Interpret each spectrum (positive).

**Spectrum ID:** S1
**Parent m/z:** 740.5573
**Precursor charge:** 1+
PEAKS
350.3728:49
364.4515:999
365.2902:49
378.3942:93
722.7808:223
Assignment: Ion formula probably C42H79NO7P+. Much of the strong signal is not assigned to this ion. tR 58.7 min.

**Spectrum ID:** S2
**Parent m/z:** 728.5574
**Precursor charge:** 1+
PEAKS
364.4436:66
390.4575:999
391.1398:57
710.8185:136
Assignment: Ion formula probably C41H79NO7P+. Much of the strong signal is not assigned to this ion. tR 58.9 min.

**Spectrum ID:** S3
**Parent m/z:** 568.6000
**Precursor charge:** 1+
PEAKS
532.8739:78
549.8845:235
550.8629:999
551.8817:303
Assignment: Ion formula C37H78NO2+; adduct and structure open. A better scan would help confirm this. tR 58.8 min.

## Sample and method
Species: Homo sapiens
Mass spectrometer: LTQ Orbitrap Velos
Study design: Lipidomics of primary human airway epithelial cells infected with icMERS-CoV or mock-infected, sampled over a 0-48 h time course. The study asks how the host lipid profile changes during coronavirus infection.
This injection: method: lipidomics LC-MS/MS positive mode, HSS T3 column, LTQ Orbitrap Velos; material: primary human airway epithelial cells; treatment: icMERS-CoV infection; time: 48 h
Title: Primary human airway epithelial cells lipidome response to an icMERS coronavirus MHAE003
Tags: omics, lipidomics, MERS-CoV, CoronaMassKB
